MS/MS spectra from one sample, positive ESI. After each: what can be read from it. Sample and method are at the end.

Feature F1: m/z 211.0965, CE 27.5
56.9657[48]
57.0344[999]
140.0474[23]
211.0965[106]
Tentative composition C11H15O4+. The call may need more than this one scan. Estimated probability 0.80.
Possible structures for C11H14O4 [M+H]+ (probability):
- Propiosyringone, CCC(=O)c1cc(OC)c(O)c(OC)c1: 0.12
- other: 0.88
Peaks:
- m/z 211.0965 C11H15O4+ precursor
- m/z 57.0344 C3H5O+

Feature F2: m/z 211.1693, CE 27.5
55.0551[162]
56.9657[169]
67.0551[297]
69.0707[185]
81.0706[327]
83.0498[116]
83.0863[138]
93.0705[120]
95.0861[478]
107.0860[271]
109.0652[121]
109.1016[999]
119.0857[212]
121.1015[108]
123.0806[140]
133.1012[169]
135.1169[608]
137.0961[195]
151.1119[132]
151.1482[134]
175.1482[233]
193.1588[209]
Likely formula C13H22O2 ([M+H]+, ion C13H23O2+). Estimated probability 0.83.
Peaks:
- m/z 193.1588 C13H21O+ (loss of H2O)
- m/z 175.1482 C13H19+ (loss of 2 H2O)
- m/z 151.1482 C11H19+ (loss of C2H4O2)
- m/z 151.1119 C10H15O+ (loss of C3H8O)
- m/z 137.0961 C9H13O+ (loss of C4H10O)
- m/z 135.1169 C10H15+ (loss of C3H8O2)
- m/z 133.1012 C10H13+ (loss of C3H10O2)
- m/z 123.0806 C8H11O+ (loss of C5H12O)
- m/z 121.1015 C9H13+ (loss of C4H10O2)
- m/z 109.1016 C8H13+
- m/z 109.0652 C7H9O+
- m/z 107.0860 C8H11+
- m/z 95.0861 C7H11+
- m/z 93.0705 C7H9+
- m/z 83.0863 C6H11+
- m/z 83.0498 C5H7O+
- m/z 81.0706 C6H9+
- m/z 69.0707 C5H9+
- m/z 67.0551 C5H7+
- m/z 55.0551 C4H7+

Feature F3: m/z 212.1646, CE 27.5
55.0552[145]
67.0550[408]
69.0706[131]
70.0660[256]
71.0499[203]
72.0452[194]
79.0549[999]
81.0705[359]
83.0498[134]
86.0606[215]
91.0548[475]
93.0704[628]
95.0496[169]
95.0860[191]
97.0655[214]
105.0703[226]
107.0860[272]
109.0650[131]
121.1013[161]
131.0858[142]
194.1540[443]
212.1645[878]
Likely formula C12H21NO2 ([M+H]+, ion C12H22NO2+). Estimated probability 0.84.
Peaks:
- m/z 212.1645 C12H22NO2+ precursor
- m/z 194.1540 C12H20NO+ (loss of H2O)
- m/z 131.0858 C10H11+ (loss of C2H11NO2)
- m/z 121.1013 C9H13+ (loss of C3H9NO2)
- m/z 109.0650 C7H9O+
- m/z 107.0860 C8H11+
- m/z 105.0703 C8H9+
- m/z 97.0655 C6H9O+
- m/z 95.0860 C7H11+
- m/z 95.0496 C6H7O+
- m/z 93.0704 C7H9+
- m/z 91.0548 C7H7+
- m/z 86.0606 C4H8NO+
- m/z 83.0498 C5H7O+
- m/z 81.0705 C6H9+
- m/z 79.0549 C6H7+
- m/z 72.0452 C3H6NO+
- m/z 71.0499 C4H7O+
- m/z 70.0660 C4H8N+
- m/z 69.0706 C5H9+
- m/z 67.0550 C5H7+
- m/z 55.0552 C4H7+

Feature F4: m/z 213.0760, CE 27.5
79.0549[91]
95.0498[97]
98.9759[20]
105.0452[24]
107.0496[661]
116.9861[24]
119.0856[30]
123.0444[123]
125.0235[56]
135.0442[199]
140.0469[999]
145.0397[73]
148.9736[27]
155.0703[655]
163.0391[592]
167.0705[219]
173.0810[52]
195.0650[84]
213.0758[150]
Likely Danielone, COc1cc(C(=O)CO)cc(OC)c1O (C10H12O5, [M+H]+). Likely class: Organooxygen compounds. Estimated probability 0.75.
Possible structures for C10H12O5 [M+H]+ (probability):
- Danielone, COc1cc(C(=O)CO)cc(OC)c1O: 0.75
- other: 0.25
Peaks:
- m/z 213.0758 C10H13O5+ precursor
- m/z 195.0650 C10H11O4+ (loss of H2O)
- m/z 167.0705 C9H11O3+ (loss of CH2O2)
- m/z 163.0391 C9H7O3+ (loss of CH6O2)
- m/z 155.0703 C8H11O3+ (piece *c1cc(OC)c(O)c(OC)c1)
- m/z 140.0469 C7H8O3+•
- m/z 135.0442 C8H7O2+ methylenedioxybenzyl or methoxybenzoyl
- m/z 125.0235 C6H5O3+ (loss of C4H8O2)
- m/z 123.0444 C7H7O2+ (loss of C3H6O3)
- m/z 107.0496 C7H7O+
- m/z 95.0498 C6H7O+
- m/z 79.0549 C6H7+

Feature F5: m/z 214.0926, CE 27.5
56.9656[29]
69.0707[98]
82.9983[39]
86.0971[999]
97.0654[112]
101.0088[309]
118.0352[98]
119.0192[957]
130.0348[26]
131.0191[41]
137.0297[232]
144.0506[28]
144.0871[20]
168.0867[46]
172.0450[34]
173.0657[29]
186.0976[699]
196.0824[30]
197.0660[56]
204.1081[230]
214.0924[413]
Losses from the precursor: CO to 186.0976.

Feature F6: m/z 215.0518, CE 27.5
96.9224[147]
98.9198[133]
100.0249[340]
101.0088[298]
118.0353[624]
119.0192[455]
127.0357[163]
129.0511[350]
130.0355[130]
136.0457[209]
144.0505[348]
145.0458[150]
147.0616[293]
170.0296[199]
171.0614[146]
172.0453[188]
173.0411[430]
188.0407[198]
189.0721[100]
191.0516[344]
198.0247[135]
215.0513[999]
Losses from the precursor: HCN to 188.0407, C2H2O to 173.0411, CH3NO to 170.0296, C3H2O3 to 129.0511.

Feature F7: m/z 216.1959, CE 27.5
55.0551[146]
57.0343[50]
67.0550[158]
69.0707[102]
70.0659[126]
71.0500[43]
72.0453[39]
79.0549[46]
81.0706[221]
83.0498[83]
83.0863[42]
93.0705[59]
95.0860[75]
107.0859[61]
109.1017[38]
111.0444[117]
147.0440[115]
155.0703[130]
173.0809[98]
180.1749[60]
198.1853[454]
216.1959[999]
Likely formula C12H25NO2 ([M+H]+, ion C12H26NO2+). Estimated probability 0.83.
Peaks:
- m/z 216.1959 C12H26NO2+ precursor
- m/z 198.1853 C12H24NO+ (loss of H2O)
- m/z 180.1749 C12H22N+ (loss of 2 H2O)
- m/z 109.1017 C8H13+
- m/z 107.0859 C8H11+
- m/z 95.0860 C7H11+
- m/z 93.0705 C7H9+
- m/z 83.0863 C6H11+
- m/z 83.0498 C5H7O+
- m/z 81.0706 C6H9+
- m/z 79.0549 C6H7+
- m/z 72.0453 C3H6NO+
- m/z 71.0500 C4H7O+
- m/z 70.0659 C4H8N+
- m/z 69.0707 C5H9+
- m/z 67.0550 C5H7+
- m/z 57.0343 C3H5O+
- m/z 55.0551 C4H7+

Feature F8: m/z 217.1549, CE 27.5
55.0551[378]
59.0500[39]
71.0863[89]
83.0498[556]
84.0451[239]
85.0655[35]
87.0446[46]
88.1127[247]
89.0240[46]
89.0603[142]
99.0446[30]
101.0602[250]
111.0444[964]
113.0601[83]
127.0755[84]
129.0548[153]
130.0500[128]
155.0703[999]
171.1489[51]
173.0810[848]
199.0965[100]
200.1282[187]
Tentative composition C10H21N2O3+. The call may need more than this one scan. Estimated probability 0.78.
Possible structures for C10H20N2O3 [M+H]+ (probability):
- 2-amino-5-oxo-5-(pentylamino)pentanoic acid, CCCCCNC(=O)CCC(N)C(=O)O: 0.13
- CC(C)CCNC(=O)CCC(N)C(=O)O (in silico): 0.06
- 2-amino-5-(2-methylbutylamino)-5-oxopentanoic acid, CCC(C)CNC(=O)CCC(N)C(=O)O (in silico): 0.04
- other: 0.77
Peaks:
- m/z 200.1282 C10H18NO3+ (loss of NH3)
- m/z 171.1489 C9H19N2O+ (loss of CH2O2)
- m/z 130.0500 C5H8NO3+ (loss of C5H13N)
- m/z 129.0548 C6H9O3+ (loss of C4H12N2)
- m/z 127.0755 C7H11O2+ (loss of C3H10N2O)
- m/z 113.0601 C6H9O2+
- m/z 111.0444 C6H7O2+
- m/z 101.0602 C5H9O2+
- m/z 89.0603 C4H9O2+
- m/z 89.0240 C3H5O3+
- m/z 88.1127 C5H14N+
- m/z 87.0446 C4H7O2+
- m/z 84.0451 C4H6NO+
- m/z 83.0498 C5H7O+
- m/z 71.0863 C5H11+
- m/z 55.0551 C4H7+

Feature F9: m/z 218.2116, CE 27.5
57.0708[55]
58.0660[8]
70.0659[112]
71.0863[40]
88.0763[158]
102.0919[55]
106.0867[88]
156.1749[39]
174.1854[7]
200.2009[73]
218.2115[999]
Tentatively 2-[2-hydroxyethyl(octyl)amino]ethanol, CCCCCCCCN(CCO)CCO (C12H27NO2, [M+H]+). Estimated probability 0.60.
Possible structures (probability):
- 2-[2-hydroxyethyl(octyl)amino]ethanol, CCCCCCCCN(CCO)CCO as [M+H]+: 0.60
- Dodecanoic acid, CCCCCCCCCCCC(=O)O as [M+NH4]+: 0.07
- other: 0.33
Peaks:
- m/z 218.2115 C12H28NO2+ precursor
- m/z 200.2009 C12H26NO+ (loss of H2O)
- m/z 174.1854 C10H24NO+ (loss of C2H4O)
- m/z 156.1749 C10H22N+ (loss of C2H6O2)
- m/z 106.0867 C4H12NO2+
- m/z 102.0919 C5H12NO+
- m/z 88.0763 C4H10NO+
- m/z 71.0863 C5H11+
- m/z 70.0659 C4H8N+
- m/z 58.0660 C3H8N+
- m/z 57.0708 C4H9+

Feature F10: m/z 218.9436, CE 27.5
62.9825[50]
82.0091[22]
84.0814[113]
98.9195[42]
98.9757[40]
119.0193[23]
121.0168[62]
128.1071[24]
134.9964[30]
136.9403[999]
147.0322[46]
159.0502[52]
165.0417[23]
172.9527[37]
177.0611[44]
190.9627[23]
Reads as inorganic or metal-containing ion. Estimated probability 0.80.

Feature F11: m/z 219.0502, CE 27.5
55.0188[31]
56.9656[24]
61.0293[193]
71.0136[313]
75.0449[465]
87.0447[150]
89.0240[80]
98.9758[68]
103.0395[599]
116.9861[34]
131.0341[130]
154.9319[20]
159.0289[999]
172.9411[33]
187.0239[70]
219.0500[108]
Likely formula C8H10O7 ([M+H]+, ion C8H11O7+). Estimated probability 0.75.
Peaks:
- m/z 219.0500 C8H11O7+ precursor
- m/z 187.0239 C7H7O6+ (loss of CH4O)
- m/z 159.0289 C6H7O5+ (loss of C2H4O2)
- m/z 131.0341 C5H7O4+ (loss of C3H4O3)
- m/z 103.0395 C4H7O3+
- m/z 89.0240 C3H5O3+
- m/z 87.0447 C4H7O2+
- m/z 75.0449 C3H7O2+
- m/z 71.0136 C3H3O2+
- m/z 61.0293 C2H5O2+

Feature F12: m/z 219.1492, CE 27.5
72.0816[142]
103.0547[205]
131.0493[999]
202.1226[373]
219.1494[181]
Tentatively Cinnamoyl putrescin, NCCCCNC(=O)C=Cc1ccccc1 (C13H18N2O, [M+H]+). Likely class: Cinnamic acids and derivatives. Estimated probability 0.67.
Possible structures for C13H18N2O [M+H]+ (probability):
- Cinnamoyl putrescin, NCCCCNC(=O)C=Cc1ccccc1: 0.67
- other: 0.33
Peaks:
- m/z 219.1494 C13H19N2O+ precursor
- m/z 202.1226 C13H16NO+ (loss of NH3)
- m/z 131.0493 C9H7O+ (loss of C4H12N2)
- m/z 103.0547 C8H7+
- m/z 72.0816 C4H10N+

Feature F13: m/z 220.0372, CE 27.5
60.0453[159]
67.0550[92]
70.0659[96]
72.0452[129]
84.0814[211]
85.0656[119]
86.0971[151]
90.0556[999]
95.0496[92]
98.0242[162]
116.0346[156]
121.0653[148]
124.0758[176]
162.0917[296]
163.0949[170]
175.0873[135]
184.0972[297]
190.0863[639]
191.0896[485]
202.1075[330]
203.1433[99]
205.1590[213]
Tentative composition C9H11KNO3+. The call may need more than this one scan.

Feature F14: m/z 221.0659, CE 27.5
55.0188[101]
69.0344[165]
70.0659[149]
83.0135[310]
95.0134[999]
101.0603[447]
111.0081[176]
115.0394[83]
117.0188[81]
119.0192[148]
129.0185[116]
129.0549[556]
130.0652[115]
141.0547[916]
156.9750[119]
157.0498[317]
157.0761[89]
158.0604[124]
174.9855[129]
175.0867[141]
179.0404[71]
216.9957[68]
Losses from the precursor: CH2O2 + H2O to 157.0498. Small ions: 157.0498 C7H9O4+, 141.0547 C7H9O3+, 129.0549 C6H9O3+, 129.0185 C5H5O4+, 117.0188 C4H5O4+, 115.0394 C5H7O3+, 101.0603 C5H9O2+.

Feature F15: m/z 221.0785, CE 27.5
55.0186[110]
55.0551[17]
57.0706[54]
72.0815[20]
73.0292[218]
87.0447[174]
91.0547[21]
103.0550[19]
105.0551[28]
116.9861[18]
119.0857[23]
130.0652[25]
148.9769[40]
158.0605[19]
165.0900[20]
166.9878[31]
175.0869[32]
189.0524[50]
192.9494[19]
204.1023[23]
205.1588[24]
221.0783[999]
Losses from the precursor: CH4O to 189.0524. Small ions: 130.0652 C9H8N+, 119.0857 C9H11+, 105.0551 C4H9O3+, 91.0547 C7H7+.

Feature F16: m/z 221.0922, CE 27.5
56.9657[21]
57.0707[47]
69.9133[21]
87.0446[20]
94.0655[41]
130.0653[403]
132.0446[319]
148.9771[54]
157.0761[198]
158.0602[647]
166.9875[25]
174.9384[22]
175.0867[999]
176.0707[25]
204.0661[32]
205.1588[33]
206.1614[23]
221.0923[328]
Tentatively Oxindolylalanine, NC(CC1C(=O)Nc2ccccc21)C(=O)O (C11H12N2O3, [M+H]+). Estimated probability 0.64.
Possible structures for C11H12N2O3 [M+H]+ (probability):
- Oxindolylalanine, NC(CC1C(=O)Nc2ccccc21)C(=O)O: 0.64
- O=C(O)C1CC2c3ccccc3NOC2N1: 0.04
- 2-(3-amino-2-oxo-3,4-dihydro-1H-quinolin-4-yl)acetic acid, NC1C(=O)Nc2ccccc2C1CC(=O)O: 0.04
- O=C(O)C1CC2(O)c3ccccc3NC2N1: 0.03
- other: 0.25
Peaks:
- m/z 221.0923 C11H13N2O3+ precursor
- m/z 175.0867 C10H11N2O+ (loss of CH2O2)
- m/z 158.0602 C10H8NO+ (loss of CH5NO2)
- m/z 157.0761 C10H9N2+ (loss of CH2O2 + H2O)
- m/z 132.0446 C8H6NO+ (loss of C3H7NO2)
- m/z 130.0653 C9H8N+ (loss of C2H5NO3)
- m/z 94.0655 C6H8N+
- m/z 57.0707 C4H9+

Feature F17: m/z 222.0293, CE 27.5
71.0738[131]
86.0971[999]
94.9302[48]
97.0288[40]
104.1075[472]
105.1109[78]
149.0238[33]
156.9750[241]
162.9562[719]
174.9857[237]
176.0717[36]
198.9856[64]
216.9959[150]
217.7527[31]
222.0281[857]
Likely Phosphocholine, C[N+](C)(C)CCOP(=O)([O-])O (C5H14NO4P, [M+K]+). Estimated probability 0.87.
Possible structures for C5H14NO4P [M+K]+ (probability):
- Phosphocholine, C[N+](C)(C)CCOP(=O)([O-])O: 0.87
- other: 0.13
Peaks:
- m/z 222.0281 C5H14KNO4P+ precursor
- m/z 162.9562 C2H5KO4P+ (loss of C3H9N)
- m/z 104.1075 C5H14NO+ choline
- m/z 86.0971 C5H12N+

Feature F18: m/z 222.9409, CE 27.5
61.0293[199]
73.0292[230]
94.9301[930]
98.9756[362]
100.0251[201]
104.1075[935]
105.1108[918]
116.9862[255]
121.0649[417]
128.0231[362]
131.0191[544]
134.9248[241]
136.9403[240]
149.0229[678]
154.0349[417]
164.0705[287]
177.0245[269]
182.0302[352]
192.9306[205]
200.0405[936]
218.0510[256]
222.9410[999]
Losses from the precursor: CH2O to 192.9306, C3H2O3 to 136.9403.

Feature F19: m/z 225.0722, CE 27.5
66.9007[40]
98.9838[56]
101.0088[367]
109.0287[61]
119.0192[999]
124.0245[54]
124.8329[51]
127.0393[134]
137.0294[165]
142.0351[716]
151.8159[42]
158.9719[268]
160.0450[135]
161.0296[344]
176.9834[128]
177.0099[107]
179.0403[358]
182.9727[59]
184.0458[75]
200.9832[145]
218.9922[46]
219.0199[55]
Small ions: 127.0393 C6H7O3+.

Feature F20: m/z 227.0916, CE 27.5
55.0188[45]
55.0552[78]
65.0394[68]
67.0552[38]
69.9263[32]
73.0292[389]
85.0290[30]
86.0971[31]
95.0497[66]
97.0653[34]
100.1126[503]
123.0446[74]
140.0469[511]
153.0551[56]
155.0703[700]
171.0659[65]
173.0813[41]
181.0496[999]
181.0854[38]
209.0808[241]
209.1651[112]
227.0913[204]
Likely COc1cc(C(=O)CCO)cc(OC)c1O (C11H14O5, [M+H]+). Likely class: Organooxygen compounds. Estimated probability 0.71.
Possible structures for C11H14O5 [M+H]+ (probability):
- COc1cc(C(=O)CCO)cc(OC)c1O: 0.71
- other: 0.29
Peaks:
- m/z 227.0913 C11H15O5+ precursor
- m/z 209.0808 C11H13O4+ (loss of H2O)
- m/z 181.0496 C9H9O4+ (loss of C2H6O)
- m/z 173.0813 C8H13O4+ (loss of C3H2O)
- m/z 171.0659 C8H11O4+ (loss of C3H4O)
- m/z 155.0703 C8H11O3+ (piece *c1cc(OC)c(O)c(OC)c1)
- m/z 153.0551 C8H9O3+ (piece *c1cc(OC)c(O)c(OC)c1)
- m/z 140.0469 C7H8O3+•
- m/z 123.0446 C7H7O2+
- m/z 95.0497 C6H7O+
- m/z 73.0292 C3H5O2+
- m/z 65.0394 C5H5+
- m/z 55.0552 C4H7+
- m/z 55.0188 C3H3O+

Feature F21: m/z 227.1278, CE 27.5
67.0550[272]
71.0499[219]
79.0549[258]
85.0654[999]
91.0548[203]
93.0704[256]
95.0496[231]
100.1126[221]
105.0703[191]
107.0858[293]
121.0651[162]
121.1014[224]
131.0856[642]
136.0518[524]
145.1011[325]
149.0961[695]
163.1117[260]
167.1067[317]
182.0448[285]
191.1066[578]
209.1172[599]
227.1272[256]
Likely 12-hydroxyjasmonic acid, O=C(O)CC1CCC(=O)C1CC=CCCO (C12H18O4, [M+H]+). Likely class: Fatty Acyls. Estimated probability 0.87.
Possible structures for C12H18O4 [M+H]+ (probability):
- 12-hydroxyjasmonic acid, O=C(O)CC1CCC(=O)C1CC=CCCO: 0.87
- 5-[2-(5-acetyloxolan-2-yl)ethyl]oxolan-2-one, CC(=O)C1CCC(CCC2CCC(=O)O2)O1: 0.03
- other: 0.10
Peaks:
- m/z 227.1272 C12H19O4+ precursor
- m/z 209.1172 C12H17O3+ (loss of H2O)
- m/z 191.1066 C12H15O2+ (loss of 2 H2O)
- m/z 167.1067 C10H15O2+ (piece *C1CCC(=O)C1CC=CCCO)
- m/z 163.1117 C11H15O+ (loss of CH2O2 + H2O)
- m/z 149.0961 C10H13O+ (loss of C2H6O3)
- m/z 145.1011 C11H13+ (loss of CH6O4)
- m/z 136.0518 C8H8O2+•
- m/z 131.0856 C10H11+ (loss of C2H8O4)
- m/z 121.1014 C9H13+
- m/z 121.0651 C8H9O+
- m/z 107.0858 C8H11+
- m/z 105.0703 C8H9+
- m/z 95.0496 C6H7O+
- m/z 93.0704 C7H9+
- m/z 91.0548 C7H7+
- m/z 85.0654 C5H9O+ (piece *CC=CCCO)
- m/z 79.0549 C6H7+
- m/z 71.0499 C4H7O+ (piece *C=CCCO)
- m/z 67.0550 C5H7+

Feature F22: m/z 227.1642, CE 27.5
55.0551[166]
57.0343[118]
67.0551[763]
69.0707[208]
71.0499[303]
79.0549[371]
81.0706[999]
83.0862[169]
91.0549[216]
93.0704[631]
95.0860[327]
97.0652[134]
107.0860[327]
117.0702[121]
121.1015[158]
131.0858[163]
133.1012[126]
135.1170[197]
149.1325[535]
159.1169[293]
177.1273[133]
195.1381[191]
Likely formula C13H22O3 ([M+H]+, ion C13H23O3+). Likely class: Fatty Acyls. Estimated probability 0.78.
Peaks:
- m/z 195.1381 C12H19O2+ (loss of CH4O)
- m/z 177.1273 C12H17O+ (loss of CH6O2)
- m/z 159.1169 C12H15+ (loss of CH8O3)
- m/z 149.1325 C11H17+ (loss of C2H6O3)
- m/z 135.1170 C10H15+ (loss of C3H8O3)
- m/z 133.1012 C10H13+ (loss of C3H10O3)
- m/z 131.0858 C10H11+ (loss of C3H12O3)
- m/z 121.1015 C9H13+
- m/z 117.0702 C9H9+
- m/z 107.0860 C8H11+
- m/z 97.0652 C6H9O+
- m/z 95.0860 C7H11+
- m/z 93.0704 C7H9+
- m/z 91.0549 C7H7+
- m/z 83.0862 C6H11+
- m/z 81.0706 C6H9+
- m/z 79.0549 C6H7+
- m/z 71.0499 C4H7O+
- m/z 69.0707 C5H9+
- m/z 67.0551 C5H7+
- m/z 57.0343 C3H5O+
- m/z 55.0551 C4H7+

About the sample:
Source given for the study: Sagittaria trifolia
Mass spectrometer: Q Exactive
Data set: Reference metabolome of Sagittaria trifolia, several tissues, redundant spectra removed
